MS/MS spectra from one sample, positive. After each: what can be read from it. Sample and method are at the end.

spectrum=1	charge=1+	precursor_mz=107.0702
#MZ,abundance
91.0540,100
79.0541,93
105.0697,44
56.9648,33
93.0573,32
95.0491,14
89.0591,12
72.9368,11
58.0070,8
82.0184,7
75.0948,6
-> Ion formula C4H11O3+; adduct and structure open. Much of the strong signal is not assigned to this ion. Retention time: 6.7 min.

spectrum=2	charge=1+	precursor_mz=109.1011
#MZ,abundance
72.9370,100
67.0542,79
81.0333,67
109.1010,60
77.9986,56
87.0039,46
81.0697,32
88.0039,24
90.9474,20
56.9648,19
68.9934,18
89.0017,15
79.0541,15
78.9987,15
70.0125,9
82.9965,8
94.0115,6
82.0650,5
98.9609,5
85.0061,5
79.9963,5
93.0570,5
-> Best ion formula, uncertain: C8H13+. Much of the strong signal is not assigned to this ion. Retention time: 6.5 min.

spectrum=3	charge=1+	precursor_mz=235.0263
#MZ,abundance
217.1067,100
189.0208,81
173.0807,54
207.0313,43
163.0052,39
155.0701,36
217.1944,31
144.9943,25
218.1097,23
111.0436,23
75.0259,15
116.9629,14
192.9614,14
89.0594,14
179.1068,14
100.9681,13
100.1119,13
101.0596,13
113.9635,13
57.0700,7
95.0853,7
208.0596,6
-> Neutral losses: CO to 207.0313, CH2O2 to 189.0208, SO3 to 155.0701. Small ions: 95.0853 C7H11+, 89.0594 C4H9O2+, 57.0700 C4H9+. Retention time: 6.4 min.

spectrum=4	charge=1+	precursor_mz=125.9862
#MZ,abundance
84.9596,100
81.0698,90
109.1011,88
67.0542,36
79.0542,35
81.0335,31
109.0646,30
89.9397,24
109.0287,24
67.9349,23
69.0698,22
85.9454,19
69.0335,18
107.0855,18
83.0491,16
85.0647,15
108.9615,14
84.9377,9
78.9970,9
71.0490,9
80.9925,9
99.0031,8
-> No annotation. Retention time: 6.4 min.

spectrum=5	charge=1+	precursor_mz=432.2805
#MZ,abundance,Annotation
89.0596,100,C4H9O2+
133.0858,49,C6H13O3+
98.9838,30,
261.0394,9,
261.2309,5,
171.0676,5,
195.9953,4,
-> Likely Nonaethylene glycol, OCCOCCOCCOCCOCCOCCOCCOCCOCCO (C18H38O10, [M+NH4]+). Likely class: Organooxygen compounds. Retention time: 6.5 min.
Ranked candidates for C18H38O10 [M+NH4]+: Nonaethylene glycol, OCCOCCOCCOCCOCCOCCOCCOCCOCCO 0.87; not listed 0.13

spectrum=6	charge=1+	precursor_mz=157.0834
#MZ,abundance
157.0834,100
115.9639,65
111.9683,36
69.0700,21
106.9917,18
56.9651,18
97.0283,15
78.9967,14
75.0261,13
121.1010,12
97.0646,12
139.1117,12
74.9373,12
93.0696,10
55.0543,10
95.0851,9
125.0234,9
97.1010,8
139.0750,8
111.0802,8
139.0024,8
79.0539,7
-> Best ion formula, uncertain: C6H14NaO3+. This ion alone may not settle the call. Much of the strong signal is not assigned to this ion. Retention time: 6.4 min.

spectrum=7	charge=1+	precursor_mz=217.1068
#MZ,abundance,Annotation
155.0700,100,C8H11O3+ (loss of C2H6O2)
173.0807,94,C8H13O4+ (loss of C2H4O)
217.1066,68,C10H17O5+ precursor
111.0439,59,C6H7O2+
83.0490,24,C5H7O+
69.0699,16,C5H9+
101.0596,14,C5H9O2+
111.1167,9,C8H15+
176.9840,9,
199.0958,8,C10H15O4+ (loss of H2O)
158.9739,8,
130.9787,6,
129.0701,6,
174.0840,6,
89.0594,5,C4H9O2+
156.0736,5,
132.9946,4,
55.0543,4,C4H7+
96.9607,4,
128.9503,4,
129.0544,3,
114.9838,3,
-> [M+H]+ of C10H16O5; best candidate, uncertain: Lactone G (AA-DEG), O=C1CCCCC(=O)OCCOCCO1. Retention time: 6.6 min.
Ranked candidates for C10H16O5 [M+H]+: Lactone G (AA-DEG), O=C1CCCCC(=O)OCCOCCO1 0.61; not listed 0.39

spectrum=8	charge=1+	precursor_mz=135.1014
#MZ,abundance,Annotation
73.0647,100,C4H9O+ (loss of C2H6O2)
89.0596,23,C4H9O2+ (loss of C2H6O)
74.0680,5,
118.0316,2,
75.0259,2,
-> Likely 2-(2-Ethoxyethoxy)ethanol, CCOCCOCCO (C6H14O3, [M+H]+). Likely class: Organooxygen compounds. Retention time: 6.5 min.
Ranked candidates for C6H14O3 [M+H]+: 2-(2-Ethoxyethoxy)ethanol, CCOCCOCCO 0.80; not listed 0.20

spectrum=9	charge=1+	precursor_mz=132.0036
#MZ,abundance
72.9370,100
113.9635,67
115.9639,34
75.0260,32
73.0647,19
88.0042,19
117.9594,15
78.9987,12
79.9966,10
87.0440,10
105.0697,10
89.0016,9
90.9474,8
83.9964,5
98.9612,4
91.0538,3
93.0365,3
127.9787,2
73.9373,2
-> Unassigned. Retention time: 6.6 min.

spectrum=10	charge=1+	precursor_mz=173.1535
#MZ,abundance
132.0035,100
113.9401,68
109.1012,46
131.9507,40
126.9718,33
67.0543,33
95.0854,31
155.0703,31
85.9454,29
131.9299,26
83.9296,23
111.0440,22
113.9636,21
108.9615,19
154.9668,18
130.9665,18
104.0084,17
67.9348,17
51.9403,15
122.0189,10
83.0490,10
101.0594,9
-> C10H21O2+; most likely C10H20O2 as [M+H]+. No structure assigned. Much of the strong signal is not assigned to this ion. Retention time: 6.4 min.

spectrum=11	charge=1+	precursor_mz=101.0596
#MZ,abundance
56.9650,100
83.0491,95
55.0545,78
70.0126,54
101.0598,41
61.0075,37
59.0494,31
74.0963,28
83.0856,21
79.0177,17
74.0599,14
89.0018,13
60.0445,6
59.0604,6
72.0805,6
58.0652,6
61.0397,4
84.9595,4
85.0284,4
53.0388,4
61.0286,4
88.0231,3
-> C5H9O2+; most likely C5H8O2 as [M+H]+. No structure assigned. Retention time: 6.5 min.

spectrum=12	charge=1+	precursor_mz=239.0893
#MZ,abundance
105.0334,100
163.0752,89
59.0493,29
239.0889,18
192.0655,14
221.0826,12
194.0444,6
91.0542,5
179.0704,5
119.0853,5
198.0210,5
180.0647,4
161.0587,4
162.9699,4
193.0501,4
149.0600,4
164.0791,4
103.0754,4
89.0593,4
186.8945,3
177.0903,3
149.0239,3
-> Small ions: 59.0493 C3H7O+. Formula candidates: C6H16N4O4P+ (85% of fragment height). Retention time: 6.6 min.

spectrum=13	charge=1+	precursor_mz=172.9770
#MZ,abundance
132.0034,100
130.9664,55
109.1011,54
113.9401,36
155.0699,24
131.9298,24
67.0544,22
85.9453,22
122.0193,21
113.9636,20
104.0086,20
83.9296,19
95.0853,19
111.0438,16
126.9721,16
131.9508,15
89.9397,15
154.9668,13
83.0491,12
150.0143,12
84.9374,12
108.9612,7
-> Likely iron adduct ion: FeC4H7NO3+. Retention time: 6.6 min.

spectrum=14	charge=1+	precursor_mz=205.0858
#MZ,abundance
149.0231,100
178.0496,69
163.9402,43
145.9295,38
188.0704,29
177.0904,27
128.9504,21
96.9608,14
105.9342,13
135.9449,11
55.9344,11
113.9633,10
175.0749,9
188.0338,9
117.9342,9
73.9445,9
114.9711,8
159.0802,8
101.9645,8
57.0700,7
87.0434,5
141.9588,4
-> [M+H-H2O]+ of C12H14O4; a weak lead is Monobutyl phthalate, CCCCOC(=O)c1ccccc1C(=O)O or something close to it. Much of the strong signal is not assigned to this ion. Retention time: 6.6 min.

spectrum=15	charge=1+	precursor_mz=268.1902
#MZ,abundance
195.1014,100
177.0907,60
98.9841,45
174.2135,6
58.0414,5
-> Ion formula C15H26NO3+; adduct and structure open. Much of the strong signal is not assigned to this ion. Retention time: 6.6 min.

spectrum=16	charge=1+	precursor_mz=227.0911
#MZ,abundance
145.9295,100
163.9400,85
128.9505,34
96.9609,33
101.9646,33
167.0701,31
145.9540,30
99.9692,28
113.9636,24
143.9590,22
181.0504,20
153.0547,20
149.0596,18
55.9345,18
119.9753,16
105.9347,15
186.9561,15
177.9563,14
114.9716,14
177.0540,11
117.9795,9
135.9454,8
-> C11H15O5+; most likely C11H14O5 as [M+H]+. No structure assigned. Much of the strong signal is not assigned to this ion. Retention time: 6.6 min.

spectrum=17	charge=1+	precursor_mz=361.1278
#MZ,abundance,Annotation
137.0596,100,C8H9O2+
163.0750,65,C10H11O2+
271.0968,33,C16H15O4+ (loss of C3H6O3)
138.0631,15,
224.0909,12,
153.0540,12,C8H9O3+
75.0257,11,
314.0678,10,
182.1898,10,
105.0334,8,C7H5O+
321.8364,8,
171.0492,8,C4H11O7+
314.1026,8,
-> C19H21O7+; most likely C19H20O7 as [M+H]+. No structure assigned. Retention time: 6.5 min.

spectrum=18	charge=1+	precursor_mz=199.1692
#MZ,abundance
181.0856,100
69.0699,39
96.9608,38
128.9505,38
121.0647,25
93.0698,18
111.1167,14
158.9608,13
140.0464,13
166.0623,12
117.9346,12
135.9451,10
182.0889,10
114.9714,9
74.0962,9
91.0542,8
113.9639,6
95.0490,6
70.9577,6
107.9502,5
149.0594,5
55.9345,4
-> C12H23O2+; most likely C12H22O2 as [M+H]+. No structure assigned. Much of the strong signal is not assigned to this ion. Retention time: 6.5 min.

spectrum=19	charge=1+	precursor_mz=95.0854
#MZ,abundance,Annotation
67.0542,100,C5H7+ (loss of C2H4)
95.0853,95,C7H11+ precursor
93.0696,11,
62.0239,10,
71.0289,9,
89.9604,8,
77.0226,8,
72.0707,7,
-> Best ion formula, uncertain: C7H11+. Retention time: 6.6 min.

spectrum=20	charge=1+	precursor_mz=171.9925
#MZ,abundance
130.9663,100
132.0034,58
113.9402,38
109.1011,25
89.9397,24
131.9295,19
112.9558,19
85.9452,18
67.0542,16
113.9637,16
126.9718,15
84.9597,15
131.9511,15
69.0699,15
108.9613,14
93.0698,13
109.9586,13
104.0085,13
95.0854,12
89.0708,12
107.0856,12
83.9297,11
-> Reads as inorganic or metal-containing ion. This scan alone may not settle the call. Retention time: 6.4 min.

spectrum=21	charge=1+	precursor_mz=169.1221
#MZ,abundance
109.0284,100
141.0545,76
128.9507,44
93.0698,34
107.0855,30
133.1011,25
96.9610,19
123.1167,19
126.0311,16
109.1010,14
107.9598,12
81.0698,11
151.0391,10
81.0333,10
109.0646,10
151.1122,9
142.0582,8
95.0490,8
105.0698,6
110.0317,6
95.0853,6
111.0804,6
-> C10H17O2+; most likely C10H16O2 as [M+H]+. No structure assigned. Much of the strong signal is not assigned to this ion. Retention time: 6.4 min.

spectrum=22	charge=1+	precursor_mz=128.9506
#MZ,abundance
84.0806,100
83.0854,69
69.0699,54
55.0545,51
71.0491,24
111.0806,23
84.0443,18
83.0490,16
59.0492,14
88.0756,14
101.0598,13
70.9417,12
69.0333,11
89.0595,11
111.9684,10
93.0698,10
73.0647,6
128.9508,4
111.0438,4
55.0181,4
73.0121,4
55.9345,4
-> Not annotated. Retention time: 6.6 min.

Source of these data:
Listed for the study as a whole: Bacteria, Fungi
Acquired on: Q Exactive Plus
Study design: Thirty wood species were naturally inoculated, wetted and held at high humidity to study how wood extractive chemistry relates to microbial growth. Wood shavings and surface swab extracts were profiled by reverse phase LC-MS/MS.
Extract: 50% methanol soak
Method: reverse phase LC-MS/MS, Q Exactive Plus
Material: wood shavings extract
Project: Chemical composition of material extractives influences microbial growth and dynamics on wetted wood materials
